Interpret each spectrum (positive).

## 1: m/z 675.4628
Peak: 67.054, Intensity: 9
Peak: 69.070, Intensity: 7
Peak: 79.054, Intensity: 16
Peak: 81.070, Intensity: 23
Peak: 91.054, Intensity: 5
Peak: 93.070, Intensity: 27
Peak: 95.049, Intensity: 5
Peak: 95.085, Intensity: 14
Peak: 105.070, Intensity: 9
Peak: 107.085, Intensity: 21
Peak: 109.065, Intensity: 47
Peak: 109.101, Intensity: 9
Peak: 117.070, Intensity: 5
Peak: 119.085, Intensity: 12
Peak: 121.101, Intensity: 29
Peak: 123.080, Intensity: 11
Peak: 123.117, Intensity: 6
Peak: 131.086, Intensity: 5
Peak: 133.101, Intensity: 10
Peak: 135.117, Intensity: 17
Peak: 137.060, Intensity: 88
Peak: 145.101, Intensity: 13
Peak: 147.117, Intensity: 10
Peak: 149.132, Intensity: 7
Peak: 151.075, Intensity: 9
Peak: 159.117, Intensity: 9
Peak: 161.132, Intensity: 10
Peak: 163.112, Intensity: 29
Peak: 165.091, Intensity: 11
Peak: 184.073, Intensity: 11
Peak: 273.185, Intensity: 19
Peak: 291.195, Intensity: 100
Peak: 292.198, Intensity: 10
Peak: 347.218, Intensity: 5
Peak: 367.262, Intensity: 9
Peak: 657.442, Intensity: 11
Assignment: Small ions: 165.091 C10H13O2+, 163.112 C11H15O+, 161.132 C12H17+, 159.117 C12H15+, 149.132 C11H17+, 147.117 C11H15+, 145.101 C11H13+, 135.117 C10H15+, 133.101 C10H13+, 131.086 C10H11+, 123.117 C9H15+, 123.080 C8H11O+, 119.085 C9H11+, 117.070 C9H9+, 109.101 C8H13+, 109.065 C7H9O+, 107.085 C8H11+, 105.070 C8H9+, 95.085 C7H11+, 95.049 C6H7O+, 93.070 C7H9+, 91.054 C7H7+, 81.070 C6H9+, 79.054 C6H7+, 69.070 C5H9+, 67.054 C5H7+. Formula candidates: C43H63O6+, score 0.10. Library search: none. RT = 7.8 min

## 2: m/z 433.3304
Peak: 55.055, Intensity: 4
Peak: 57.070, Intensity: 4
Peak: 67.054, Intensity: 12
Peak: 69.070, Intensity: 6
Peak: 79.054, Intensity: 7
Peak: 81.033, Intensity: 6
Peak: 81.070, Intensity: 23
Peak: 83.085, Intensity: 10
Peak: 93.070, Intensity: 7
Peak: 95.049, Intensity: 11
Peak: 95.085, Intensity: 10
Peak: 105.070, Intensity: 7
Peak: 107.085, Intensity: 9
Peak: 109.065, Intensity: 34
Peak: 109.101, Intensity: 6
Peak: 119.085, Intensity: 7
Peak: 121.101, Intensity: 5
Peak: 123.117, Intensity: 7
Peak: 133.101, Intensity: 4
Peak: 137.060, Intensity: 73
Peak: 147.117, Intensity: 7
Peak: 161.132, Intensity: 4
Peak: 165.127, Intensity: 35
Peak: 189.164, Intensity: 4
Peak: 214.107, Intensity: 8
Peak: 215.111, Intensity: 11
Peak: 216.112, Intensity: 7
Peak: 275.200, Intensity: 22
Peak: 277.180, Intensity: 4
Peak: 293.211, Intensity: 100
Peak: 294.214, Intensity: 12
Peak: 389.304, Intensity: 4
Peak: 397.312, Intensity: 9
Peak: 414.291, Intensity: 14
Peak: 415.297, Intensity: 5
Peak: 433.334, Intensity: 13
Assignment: Formula candidates: C27H45O4+, score 0.60. Assuming C27H45O4+: main product ions: 389.304 C25H41O3+, 293.211 C18H29O3+, 277.180 C17H25O3+, 275.200 C18H27O2+, 189.164 C14H21+, 165.127 C11H17O+, 147.117 C11H15+, 137.060 C8H9O2+, 133.101 C10H13+, 123.117 C9H15+, 119.085 C9H11+, 109.101 C8H13+, 109.065 C7H9O+, 107.085 C8H11+, 105.070 C8H9+, 95.085 C7H11+, 95.049 C6H7O+, 93.070 C7H9+, 83.085 C6H11+, 81.070 C6H9+, 81.033 C5H5O+, 79.054 C6H7+, 69.070 C5H9+, 67.054 C5H7+, 57.070 C4H9+, 55.055 C4H7+. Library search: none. RT = 7.8 min

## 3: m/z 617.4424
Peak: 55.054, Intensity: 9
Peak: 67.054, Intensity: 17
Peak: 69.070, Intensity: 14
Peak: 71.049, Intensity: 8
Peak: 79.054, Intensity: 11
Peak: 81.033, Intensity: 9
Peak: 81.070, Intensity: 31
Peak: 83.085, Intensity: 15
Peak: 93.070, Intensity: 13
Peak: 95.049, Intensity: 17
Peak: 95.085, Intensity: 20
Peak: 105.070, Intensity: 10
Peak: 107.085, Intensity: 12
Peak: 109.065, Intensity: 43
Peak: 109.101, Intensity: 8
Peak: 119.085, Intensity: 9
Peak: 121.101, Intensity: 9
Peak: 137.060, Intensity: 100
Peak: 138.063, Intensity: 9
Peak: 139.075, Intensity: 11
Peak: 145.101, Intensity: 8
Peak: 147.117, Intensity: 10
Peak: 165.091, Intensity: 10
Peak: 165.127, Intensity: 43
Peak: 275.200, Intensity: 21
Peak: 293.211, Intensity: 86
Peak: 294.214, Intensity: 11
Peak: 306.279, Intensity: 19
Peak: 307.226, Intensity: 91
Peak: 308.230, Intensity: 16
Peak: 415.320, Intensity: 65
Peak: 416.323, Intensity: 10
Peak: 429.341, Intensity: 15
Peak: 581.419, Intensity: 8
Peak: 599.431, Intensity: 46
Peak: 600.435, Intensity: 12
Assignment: Ion C37H61O7+, likely [M+H]+ of C37H60O7; structure open. RT = 7.8 min.
Peak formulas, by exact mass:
- 599.431 = C37H59O6+ (H2O lost)
- 581.419 = C37H57O5+ (2 H2O lost)
- 415.320 = C27H43O3+
- 307.226 = C19H31O3+
- 293.211 = C18H29O3+
- 275.200 = C18H27O2+
- 165.127 = C11H17O+
- 165.091 = C10H13O2+
- 147.117 = C11H15+
- 145.101 = C11H13+
- 139.075 = C8H11O2+
- 137.060 = C8H9O2+
- 119.085 = C9H11+
- 109.101 = C8H13+
- 109.065 = C7H9O+
- 107.085 = C8H11+
- 105.070 = C8H9+
- 95.085 = C7H11+
- 95.049 = C6H7O+
- 93.070 = C7H9+
- 83.085 = C6H11+
- 81.070 = C6H9+
- 81.033 = C5H5O+
- 79.054 = C6H7+
- 71.049 = C4H7O+
- 69.070 = C5H9+
- 67.054 = C5H7+
- 55.054 = C4H7+

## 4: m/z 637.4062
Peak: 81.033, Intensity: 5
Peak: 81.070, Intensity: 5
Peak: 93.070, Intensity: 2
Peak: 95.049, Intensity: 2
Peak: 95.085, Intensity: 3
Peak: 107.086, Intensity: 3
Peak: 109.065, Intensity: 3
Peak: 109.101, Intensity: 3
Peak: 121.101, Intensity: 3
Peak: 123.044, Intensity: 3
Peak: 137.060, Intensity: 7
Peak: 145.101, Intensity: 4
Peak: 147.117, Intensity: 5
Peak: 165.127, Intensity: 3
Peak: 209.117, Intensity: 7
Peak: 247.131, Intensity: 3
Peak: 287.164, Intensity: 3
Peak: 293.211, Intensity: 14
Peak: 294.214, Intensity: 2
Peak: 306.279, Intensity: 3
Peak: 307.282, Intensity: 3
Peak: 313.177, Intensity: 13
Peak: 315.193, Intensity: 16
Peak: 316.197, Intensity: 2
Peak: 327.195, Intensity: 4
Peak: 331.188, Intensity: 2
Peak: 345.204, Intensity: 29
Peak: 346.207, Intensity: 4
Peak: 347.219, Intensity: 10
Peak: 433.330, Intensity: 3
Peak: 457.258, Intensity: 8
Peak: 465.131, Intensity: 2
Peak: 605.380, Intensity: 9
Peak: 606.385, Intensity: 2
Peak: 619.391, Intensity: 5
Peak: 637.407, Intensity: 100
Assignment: Ion C37H58NaO7+, likely [M+Na]+ of C37H58O7; structure open. This scan alone may not settle the call. RT = 7.8 min.
Peak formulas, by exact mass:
- 637.407 = precursor
- 605.380 = C36H54NaO6+ (CH4O lost)
- 457.258 = C27H37O6+ (C10H21NaO lost)
- 433.330 = C27H45O4+
- 347.219 = C19H32NaO4+
- 345.204 = C19H30NaO4+
- 331.188 = C18H28NaO4+
- 327.195 = C21H27O3+
- 315.193 = C18H28NaO3+
- 313.177 = C18H26NaO3+
- 293.211 = C18H29O3+
- 287.164 = C18H23O3+
- 247.131 = C13H20NaO3+
- 209.117 = C12H17O3+
- 165.127 = C11H17O+
- 147.117 = C11H15+
- 145.101 = C11H13+
- 137.060 = C8H9O2+
- 123.044 = C7H7O2+
- 109.101 = C8H13+
- 109.065 = C7H9O+
- 107.086 = C8H11+
- 95.085 = C7H11+
- 95.049 = C6H7O+
- 93.070 = C7H9+
- 81.070 = C6H9+
- 81.033 = C5H5O+

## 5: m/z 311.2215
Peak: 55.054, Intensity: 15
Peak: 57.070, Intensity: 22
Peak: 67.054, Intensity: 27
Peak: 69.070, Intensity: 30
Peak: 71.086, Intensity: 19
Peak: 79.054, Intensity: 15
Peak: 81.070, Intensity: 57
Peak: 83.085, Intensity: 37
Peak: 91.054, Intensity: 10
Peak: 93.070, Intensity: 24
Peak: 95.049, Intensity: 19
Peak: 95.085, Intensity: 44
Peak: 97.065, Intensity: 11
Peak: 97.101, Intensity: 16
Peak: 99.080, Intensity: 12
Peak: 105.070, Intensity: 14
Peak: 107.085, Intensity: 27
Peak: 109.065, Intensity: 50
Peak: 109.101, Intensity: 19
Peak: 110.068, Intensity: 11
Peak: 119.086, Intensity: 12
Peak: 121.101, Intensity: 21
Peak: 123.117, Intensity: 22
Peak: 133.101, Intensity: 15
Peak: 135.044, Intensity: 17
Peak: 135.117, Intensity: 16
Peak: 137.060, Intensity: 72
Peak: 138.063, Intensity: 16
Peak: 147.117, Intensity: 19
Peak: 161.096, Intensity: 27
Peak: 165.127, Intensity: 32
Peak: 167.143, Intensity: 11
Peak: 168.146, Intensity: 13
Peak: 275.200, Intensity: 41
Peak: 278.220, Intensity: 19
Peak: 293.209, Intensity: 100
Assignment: Ion C18H31O4+, likely [M+H]+ of C18H30O4; structure open. RT = 7.9 min.
Peak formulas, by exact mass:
- 275.200 = C18H27O2+ (2 H2O lost)
- 167.143 = C11H19O+ (C7H12O3 lost)
- 165.127 = C11H17O+ (C7H14O3 lost)
- 161.096 = C11H13O+ (C7H18O3 lost)
- 147.117 = C11H15+ (C7H16O4 lost)
- 137.060 = C8H9O2+ (C10H22O2 lost)
- 135.117 = C10H15+ (C8H16O4 lost)
- 135.044 = C8H7O2+ (C10H24O2 lost)
- 133.101 = C10H13+ (C8H18O4 lost)
- 123.117 = C9H15+ (C9H16O4 lost)
- 119.086 = C9H11+ (C9H20O4 lost)
- 109.101 = C8H13+
- 109.065 = C7H9O+
- 107.085 = C8H11+
- 105.070 = C8H9+
- 99.080 = C6H11O+
- 97.101 = C7H13+
- 97.065 = C6H9O+
- 95.085 = C7H11+
- 95.049 = C6H7O+
- 93.070 = C7H9+
- 91.054 = C7H7+
- 83.085 = C6H11+
- 81.070 = C6H9+
- 79.054 = C6H7+
- 71.086 = C5H11+
- 69.070 = C5H9+
- 67.054 = C5H7+
- 57.070 = C4H9+
- 55.054 = C4H7+

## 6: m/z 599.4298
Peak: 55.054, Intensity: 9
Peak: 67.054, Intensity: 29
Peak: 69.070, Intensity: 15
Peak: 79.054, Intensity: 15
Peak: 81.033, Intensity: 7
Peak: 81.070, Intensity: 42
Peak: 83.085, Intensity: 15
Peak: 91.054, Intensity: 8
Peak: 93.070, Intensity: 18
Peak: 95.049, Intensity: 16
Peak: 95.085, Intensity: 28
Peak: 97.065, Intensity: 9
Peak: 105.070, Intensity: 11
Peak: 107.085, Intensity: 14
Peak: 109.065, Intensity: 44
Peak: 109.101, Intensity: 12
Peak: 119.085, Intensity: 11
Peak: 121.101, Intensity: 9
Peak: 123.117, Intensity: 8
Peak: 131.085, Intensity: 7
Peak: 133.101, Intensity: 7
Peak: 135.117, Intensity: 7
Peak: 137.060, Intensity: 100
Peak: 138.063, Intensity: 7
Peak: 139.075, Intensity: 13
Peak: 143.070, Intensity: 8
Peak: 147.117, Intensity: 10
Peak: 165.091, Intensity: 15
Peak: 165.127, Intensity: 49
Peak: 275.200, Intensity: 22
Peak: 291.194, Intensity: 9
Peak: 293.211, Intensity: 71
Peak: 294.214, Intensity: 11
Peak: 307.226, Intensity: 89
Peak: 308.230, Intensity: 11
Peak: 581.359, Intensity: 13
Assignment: Formula candidates: C37H59O6+, score 0.88. Assuming C37H59O6+: assigned ions: 307.226 C19H31O3+, 293.211 C18H29O3+, 291.194 C18H27O3+, 275.200 C18H27O2+, 165.127 C11H17O+, 165.091 C10H13O2+, 147.117 C11H15+, 143.070 C7H11O3+, 139.075 C8H11O2+, 137.060 C8H9O2+, 135.117 C10H15+, 133.101 C10H13+, 131.085 C10H11+, 123.117 C9H15+, 119.085 C9H11+, 109.101 C8H13+, 109.065 C7H9O+, 107.085 C8H11+, 105.070 C8H9+, 97.065 C6H9O+, 95.085 C7H11+, 95.049 C6H7O+, 93.070 C7H9+, 91.054 C7H7+, 83.085 C6H11+, 81.070 C6H9+, 81.033 C5H5O+, 79.054 C6H7+, 69.070 C5H9+, 67.054 C5H7+, 55.054 C4H7+. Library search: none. RT = 7.9 min

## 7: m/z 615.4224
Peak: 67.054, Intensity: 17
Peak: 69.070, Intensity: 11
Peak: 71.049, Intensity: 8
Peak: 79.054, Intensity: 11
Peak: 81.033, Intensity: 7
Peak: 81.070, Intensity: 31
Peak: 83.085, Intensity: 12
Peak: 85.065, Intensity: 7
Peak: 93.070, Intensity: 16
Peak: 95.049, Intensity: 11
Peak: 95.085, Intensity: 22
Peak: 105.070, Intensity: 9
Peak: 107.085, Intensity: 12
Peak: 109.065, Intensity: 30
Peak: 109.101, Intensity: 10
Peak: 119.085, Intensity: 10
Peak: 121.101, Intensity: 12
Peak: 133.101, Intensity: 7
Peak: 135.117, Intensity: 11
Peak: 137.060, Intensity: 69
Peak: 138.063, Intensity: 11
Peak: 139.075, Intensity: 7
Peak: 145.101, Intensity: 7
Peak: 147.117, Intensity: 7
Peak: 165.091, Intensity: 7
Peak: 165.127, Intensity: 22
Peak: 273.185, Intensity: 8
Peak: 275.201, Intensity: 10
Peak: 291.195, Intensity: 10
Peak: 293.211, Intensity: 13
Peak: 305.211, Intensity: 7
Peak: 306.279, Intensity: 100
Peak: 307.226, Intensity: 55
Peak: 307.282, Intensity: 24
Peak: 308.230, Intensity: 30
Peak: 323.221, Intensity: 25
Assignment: Ion formula C37H59O7+; adduct and structure open. RT = 8.0 min.
Peak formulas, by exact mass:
- 323.221 = C19H31O4+
- 307.226 = C19H31O3+
- 305.211 = C19H29O3+
- 293.211 = C18H29O3+
- 291.195 = C18H27O3+
- 275.201 = C18H27O2+
- 273.185 = C18H25O2+
- 165.127 = C11H17O+
- 165.091 = C10H13O2+
- 147.117 = C11H15+
- 145.101 = C11H13+
- 139.075 = C8H11O2+
- 137.060 = C8H9O2+
- 135.117 = C10H15+
- 133.101 = C10H13+
- 119.085 = C9H11+
- 109.101 = C8H13+
- 109.065 = C7H9O+
- 107.085 = C8H11+
- 105.070 = C8H9+
- 95.085 = C7H11+
- 95.049 = C6H7O+
- 93.070 = C7H9+
- 85.065 = C5H9O+
- 83.085 = C6H11+
- 81.070 = C6H9+
- 81.033 = C5H5O+
- 79.054 = C6H7+
- 71.049 = C4H7O+
- 69.070 = C5H9+
- 67.054 = C5H7+

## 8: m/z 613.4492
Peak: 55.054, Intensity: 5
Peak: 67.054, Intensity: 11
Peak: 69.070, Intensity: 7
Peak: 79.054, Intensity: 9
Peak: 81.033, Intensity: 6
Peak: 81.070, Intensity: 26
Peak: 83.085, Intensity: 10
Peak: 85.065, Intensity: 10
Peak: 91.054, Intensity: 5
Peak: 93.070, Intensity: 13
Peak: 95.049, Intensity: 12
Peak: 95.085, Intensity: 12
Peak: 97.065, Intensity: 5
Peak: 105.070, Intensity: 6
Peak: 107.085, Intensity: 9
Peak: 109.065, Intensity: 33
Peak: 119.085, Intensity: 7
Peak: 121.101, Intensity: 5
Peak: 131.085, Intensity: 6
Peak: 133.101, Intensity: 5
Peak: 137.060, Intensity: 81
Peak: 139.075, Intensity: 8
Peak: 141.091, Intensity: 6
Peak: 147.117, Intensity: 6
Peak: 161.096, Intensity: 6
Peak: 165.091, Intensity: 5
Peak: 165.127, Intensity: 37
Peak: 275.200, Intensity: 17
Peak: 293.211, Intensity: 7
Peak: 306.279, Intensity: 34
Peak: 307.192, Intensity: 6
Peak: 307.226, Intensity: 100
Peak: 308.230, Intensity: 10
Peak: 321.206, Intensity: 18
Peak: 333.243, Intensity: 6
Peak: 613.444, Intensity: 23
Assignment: Possibly a dimer of the ion at 307.226. Small ions: 165.127 C11H17O+, 147.117 C11H15+, 141.091 C8H13O2+, 139.075 C8H11O2+, 137.060 C8H9O2+, 133.101 C10H13+, 131.085 C10H11+, 119.085 C9H11+, 109.065 C7H9O+, 107.085 C8H11+, 105.070 C8H9+, 97.065 C6H9O+, 95.085 C7H11+, 95.049 C6H7O+, 93.070 C7H9+, 91.054 C7H7+, 85.065 C5H9O+, 83.085 C6H11+, 81.070 C6H9+, 81.033 C5H5O+, 79.054 C6H7+, 69.070 C5H9+, 67.054 C5H7+. No confident formula. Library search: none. RT = 8.0 min

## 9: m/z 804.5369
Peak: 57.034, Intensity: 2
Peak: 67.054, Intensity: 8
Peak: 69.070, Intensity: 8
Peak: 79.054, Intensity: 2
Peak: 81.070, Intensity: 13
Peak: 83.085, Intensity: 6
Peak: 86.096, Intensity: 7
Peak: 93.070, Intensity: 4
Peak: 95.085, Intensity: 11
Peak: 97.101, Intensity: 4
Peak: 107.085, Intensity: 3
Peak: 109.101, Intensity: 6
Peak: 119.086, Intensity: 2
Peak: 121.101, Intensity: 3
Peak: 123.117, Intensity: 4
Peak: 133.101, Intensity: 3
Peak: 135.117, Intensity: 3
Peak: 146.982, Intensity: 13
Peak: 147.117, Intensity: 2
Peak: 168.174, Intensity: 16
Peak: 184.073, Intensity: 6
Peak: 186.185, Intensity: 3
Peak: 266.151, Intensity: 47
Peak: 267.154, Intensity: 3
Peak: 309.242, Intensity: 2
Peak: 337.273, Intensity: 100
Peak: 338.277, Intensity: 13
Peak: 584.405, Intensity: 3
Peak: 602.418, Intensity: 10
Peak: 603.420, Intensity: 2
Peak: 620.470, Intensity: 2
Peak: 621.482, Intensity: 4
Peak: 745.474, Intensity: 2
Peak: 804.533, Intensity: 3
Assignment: Small ions: 168.174 C11H22N+, 109.101 C8H13+, 95.085 C7H11+, 86.096 C5H12N+, 83.085 C6H11+, 81.070 C6H9+, 69.070 C5H9+, 67.054 C5H7+. No confident formula. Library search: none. RT = 8.0 min

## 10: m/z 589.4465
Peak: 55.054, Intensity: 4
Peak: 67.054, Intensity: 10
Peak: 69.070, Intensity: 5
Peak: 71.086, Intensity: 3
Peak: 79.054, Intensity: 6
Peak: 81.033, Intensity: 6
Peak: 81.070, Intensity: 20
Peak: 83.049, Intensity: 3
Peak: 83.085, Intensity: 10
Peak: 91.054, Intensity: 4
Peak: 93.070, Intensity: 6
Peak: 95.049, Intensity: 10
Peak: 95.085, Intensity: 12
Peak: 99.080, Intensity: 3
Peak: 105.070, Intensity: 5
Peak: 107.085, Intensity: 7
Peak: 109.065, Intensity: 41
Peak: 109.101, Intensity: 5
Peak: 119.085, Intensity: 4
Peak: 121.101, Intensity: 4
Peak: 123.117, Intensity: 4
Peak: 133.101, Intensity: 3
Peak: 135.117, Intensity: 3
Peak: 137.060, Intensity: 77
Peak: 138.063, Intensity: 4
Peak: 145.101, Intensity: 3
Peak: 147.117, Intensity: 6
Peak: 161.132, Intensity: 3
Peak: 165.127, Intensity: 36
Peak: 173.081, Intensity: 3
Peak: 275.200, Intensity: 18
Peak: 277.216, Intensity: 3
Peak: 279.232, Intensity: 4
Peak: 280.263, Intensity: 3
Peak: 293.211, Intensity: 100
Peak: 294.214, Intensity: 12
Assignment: Best ion formula, uncertain: C36H61O6+. RT = 8.1 min.
Peak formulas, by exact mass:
- 293.211 = C18H29O3+
- 279.232 = C18H31O2+
- 275.200 = C18H27O2+
- 165.127 = C11H17O+
- 147.117 = C11H15+
- 137.060 = C8H9O2+
- 123.117 = C9H15+
- 119.085 = C9H11+
- 109.101 = C8H13+
- 109.065 = C7H9O+
- 107.085 = C8H11+
- 105.070 = C8H9+
- 95.085 = C7H11+
- 95.049 = C6H7O+
- 93.070 = C7H9+
- 83.085 = C6H11+
- 81.070 = C6H9+
- 81.033 = C5H5O+
- 79.054 = C6H7+
- 69.070 = C5H9+
- 67.054 = C5H7+

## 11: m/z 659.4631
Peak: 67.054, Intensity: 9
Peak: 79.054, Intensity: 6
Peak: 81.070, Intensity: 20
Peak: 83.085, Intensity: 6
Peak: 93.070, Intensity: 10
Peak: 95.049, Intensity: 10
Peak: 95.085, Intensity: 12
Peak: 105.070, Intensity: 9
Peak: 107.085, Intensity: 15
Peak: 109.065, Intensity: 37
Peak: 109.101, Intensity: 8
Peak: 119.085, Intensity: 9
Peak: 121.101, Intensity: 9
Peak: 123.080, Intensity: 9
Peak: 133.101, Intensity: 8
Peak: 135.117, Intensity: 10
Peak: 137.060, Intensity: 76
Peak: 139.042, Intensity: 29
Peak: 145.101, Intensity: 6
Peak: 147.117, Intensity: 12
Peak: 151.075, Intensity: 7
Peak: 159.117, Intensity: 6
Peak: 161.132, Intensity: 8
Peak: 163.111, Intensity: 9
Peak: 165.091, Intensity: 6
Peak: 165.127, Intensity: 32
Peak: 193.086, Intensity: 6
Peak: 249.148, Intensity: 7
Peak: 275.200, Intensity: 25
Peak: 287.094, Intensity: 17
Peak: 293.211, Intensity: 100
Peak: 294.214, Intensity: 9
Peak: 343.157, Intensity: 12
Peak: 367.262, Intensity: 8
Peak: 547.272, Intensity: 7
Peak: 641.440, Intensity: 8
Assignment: Small ions: 165.127 C11H17O+, 165.091 C10H13O2+, 163.111 C11H15O+, 161.132 C12H17+, 159.117 C12H15+, 147.117 C11H15+, 145.101 C11H13+, 135.117 C10H15+, 133.101 C10H13+, 123.080 C8H11O+, 119.085 C9H11+, 109.101 C8H13+, 109.065 C7H9O+, 107.085 C8H11+, 105.070 C8H9+, 95.085 C7H11+, 95.049 C6H7O+, 93.070 C7H9+, 83.085 C6H11+, 81.070 C6H9+, 79.054 C6H7+, 67.054 C5H7+. Formula candidates: C38H63N2O7+, score 0.18. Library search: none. RT = 8.1 min

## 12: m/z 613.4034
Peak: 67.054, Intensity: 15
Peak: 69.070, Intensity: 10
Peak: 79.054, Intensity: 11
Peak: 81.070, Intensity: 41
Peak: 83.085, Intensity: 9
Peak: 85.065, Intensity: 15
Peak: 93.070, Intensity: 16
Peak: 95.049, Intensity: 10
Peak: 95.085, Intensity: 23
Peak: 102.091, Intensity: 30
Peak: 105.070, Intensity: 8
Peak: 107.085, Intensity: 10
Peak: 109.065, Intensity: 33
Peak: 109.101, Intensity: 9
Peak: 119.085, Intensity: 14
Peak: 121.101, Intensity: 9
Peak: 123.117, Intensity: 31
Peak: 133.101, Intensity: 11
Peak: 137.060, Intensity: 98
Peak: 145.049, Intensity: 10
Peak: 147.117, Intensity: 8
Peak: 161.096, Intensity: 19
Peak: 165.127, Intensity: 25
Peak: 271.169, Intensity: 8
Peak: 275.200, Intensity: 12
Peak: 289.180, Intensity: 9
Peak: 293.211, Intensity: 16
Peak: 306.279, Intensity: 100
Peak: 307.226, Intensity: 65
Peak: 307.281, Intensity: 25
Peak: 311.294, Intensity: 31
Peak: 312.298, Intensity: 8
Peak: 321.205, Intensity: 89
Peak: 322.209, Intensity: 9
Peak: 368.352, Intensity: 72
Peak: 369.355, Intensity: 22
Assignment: Small ions: 165.127 C11H17O+, 147.117 C11H15+, 145.049 C6H9O4+, 133.101 C10H13+, 123.117 C9H15+, 119.085 C9H11+, 109.101 C8H13+, 109.065 C7H9O+, 107.085 C8H11+, 105.070 C8H9+, 102.091 C5H12NO+, 95.085 C7H11+, 95.049 C6H7O+, 93.070 C7H9+, 85.065 C5H9O+, 83.085 C6H11+, 81.070 C6H9+, 79.054 C6H7+, 69.070 C5H9+, 67.054 C5H7+. Formula candidates: C36H57N2O4S+, score 0.17; C30H58N2NaO9+, score 0.10. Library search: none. RT = 8.1 min

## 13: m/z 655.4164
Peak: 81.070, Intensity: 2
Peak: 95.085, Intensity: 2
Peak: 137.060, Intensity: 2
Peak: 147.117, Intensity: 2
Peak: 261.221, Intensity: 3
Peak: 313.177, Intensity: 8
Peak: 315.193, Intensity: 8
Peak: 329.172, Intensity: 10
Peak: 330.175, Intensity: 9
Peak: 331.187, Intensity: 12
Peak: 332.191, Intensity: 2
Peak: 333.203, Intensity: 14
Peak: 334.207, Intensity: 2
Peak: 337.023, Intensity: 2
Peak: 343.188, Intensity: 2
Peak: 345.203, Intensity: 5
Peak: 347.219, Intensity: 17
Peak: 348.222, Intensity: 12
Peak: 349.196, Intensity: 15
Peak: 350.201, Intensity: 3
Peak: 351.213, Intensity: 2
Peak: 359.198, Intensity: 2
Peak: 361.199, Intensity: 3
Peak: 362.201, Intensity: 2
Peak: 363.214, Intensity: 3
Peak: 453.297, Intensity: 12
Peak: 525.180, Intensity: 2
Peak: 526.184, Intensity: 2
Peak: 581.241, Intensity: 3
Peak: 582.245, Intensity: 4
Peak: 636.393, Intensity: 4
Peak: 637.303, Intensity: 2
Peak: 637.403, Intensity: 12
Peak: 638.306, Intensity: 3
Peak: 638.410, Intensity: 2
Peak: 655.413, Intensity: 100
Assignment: Small ions: 147.117 C11H15+, 137.060 C8H9O2+, 95.085 C7H11+, 81.070 C6H9+. No confident formula. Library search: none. RT = 8.3 min

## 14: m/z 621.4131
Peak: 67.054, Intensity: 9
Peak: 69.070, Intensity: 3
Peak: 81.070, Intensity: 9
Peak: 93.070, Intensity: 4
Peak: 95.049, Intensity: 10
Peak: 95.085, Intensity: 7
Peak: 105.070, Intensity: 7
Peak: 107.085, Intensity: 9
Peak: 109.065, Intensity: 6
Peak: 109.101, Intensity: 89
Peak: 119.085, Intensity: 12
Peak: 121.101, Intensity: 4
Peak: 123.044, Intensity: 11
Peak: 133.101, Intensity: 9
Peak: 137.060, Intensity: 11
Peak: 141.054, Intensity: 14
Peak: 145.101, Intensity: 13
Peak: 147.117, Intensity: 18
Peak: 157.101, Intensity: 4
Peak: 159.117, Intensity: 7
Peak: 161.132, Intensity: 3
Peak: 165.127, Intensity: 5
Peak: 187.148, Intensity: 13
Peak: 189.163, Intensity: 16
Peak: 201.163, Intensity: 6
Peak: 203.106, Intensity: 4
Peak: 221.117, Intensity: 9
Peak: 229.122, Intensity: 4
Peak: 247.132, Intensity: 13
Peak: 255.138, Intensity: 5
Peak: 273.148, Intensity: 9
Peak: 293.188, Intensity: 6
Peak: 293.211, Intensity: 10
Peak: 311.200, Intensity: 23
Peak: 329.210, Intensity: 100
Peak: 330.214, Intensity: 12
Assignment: Small ions: 159.117 C12H15+, 147.117 C11H15+, 145.101 C11H13+, 141.054 C7H9O3+, 133.101 C10H13+, 123.044 C7H7O2+, 119.085 C9H11+, 109.101 C8H13+, 109.065 C7H9O+, 107.085 C8H11+, 105.070 C8H9+, 95.085 C7H11+, 95.049 C6H7O+, 81.070 C6H9+, 67.054 C5H7+. Formula candidates: C39H57O6+, score 0.39. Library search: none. RT = 8.3 min

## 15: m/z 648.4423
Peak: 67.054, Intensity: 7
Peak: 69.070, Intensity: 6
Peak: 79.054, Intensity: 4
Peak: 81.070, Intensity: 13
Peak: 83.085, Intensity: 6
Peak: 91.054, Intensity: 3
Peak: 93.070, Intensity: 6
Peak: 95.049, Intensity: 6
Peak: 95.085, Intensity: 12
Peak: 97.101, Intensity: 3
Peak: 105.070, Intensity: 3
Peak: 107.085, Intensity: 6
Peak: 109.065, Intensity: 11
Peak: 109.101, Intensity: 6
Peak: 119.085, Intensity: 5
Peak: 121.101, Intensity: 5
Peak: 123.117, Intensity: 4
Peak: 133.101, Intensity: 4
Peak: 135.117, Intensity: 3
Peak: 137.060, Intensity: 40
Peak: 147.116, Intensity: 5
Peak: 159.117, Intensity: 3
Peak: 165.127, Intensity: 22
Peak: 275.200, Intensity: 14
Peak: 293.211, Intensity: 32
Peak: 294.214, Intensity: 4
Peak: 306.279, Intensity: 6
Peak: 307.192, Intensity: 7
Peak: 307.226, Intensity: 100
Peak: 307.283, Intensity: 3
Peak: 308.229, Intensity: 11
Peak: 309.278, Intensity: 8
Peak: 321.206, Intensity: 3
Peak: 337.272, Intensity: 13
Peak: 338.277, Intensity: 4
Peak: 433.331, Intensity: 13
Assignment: Small ions: 165.127 C11H17O+, 147.116 C11H15+, 137.060 C8H9O2+, 119.085 C9H11+, 109.101 C8H13+, 109.065 C7H9O+, 107.085 C8H11+, 95.085 C7H11+, 95.049 C6H7O+, 93.070 C7H9+, 83.085 C6H11+, 81.070 C6H9+, 69.070 C5H9+, 67.054 C5H7+. No confident formula. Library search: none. RT = 8.3 min

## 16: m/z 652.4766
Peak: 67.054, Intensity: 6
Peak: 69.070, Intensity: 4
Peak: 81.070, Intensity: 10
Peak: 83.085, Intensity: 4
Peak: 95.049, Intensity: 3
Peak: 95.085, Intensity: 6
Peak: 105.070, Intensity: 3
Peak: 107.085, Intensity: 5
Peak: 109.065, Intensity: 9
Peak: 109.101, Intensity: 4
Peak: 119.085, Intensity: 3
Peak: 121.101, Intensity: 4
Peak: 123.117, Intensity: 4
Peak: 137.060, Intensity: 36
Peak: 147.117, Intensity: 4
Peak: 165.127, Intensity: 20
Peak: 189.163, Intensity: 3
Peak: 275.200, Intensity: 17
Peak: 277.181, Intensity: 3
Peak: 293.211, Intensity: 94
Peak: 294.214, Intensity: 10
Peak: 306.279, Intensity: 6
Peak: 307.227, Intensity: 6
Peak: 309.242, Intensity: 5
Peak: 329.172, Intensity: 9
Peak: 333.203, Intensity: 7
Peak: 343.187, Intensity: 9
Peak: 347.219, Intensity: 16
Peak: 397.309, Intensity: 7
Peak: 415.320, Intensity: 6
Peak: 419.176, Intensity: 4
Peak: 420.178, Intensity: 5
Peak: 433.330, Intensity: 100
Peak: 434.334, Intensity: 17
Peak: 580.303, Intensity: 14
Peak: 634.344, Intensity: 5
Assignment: Ion C37H66NO8+, likely [M+NH4]+ of C37H62O8; structure open. This ion alone may not settle the call. RT = 8.4 min.
Peak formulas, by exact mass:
- 433.330 = C27H45O4+
- 415.320 = C27H43O3+
- 309.242 = C19H33O3+
- 307.227 = C19H31O3+
- 306.279 = C20H36NO+
- 293.211 = C18H29O3+
- 275.200 = C18H27O2+
- 165.127 = C11H17O+
- 137.060 = C8H9O2+
- 123.117 = C9H15+
- 109.101 = C8H13+
- 109.065 = C7H9O+
- 107.085 = C8H11+
- 95.085 = C7H11+
- 83.085 = C6H11+
- 81.070 = C6H9+
- 67.054 = C5H7+

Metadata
Species: Alternaria
Instrument: Q Exactive
Preparation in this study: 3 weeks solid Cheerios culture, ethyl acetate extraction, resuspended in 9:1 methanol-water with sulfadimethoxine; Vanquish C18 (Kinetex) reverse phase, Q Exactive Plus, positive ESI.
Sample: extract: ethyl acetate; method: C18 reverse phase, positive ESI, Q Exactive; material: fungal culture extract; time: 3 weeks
Title: Chemical and Genetic Fungal Diversity
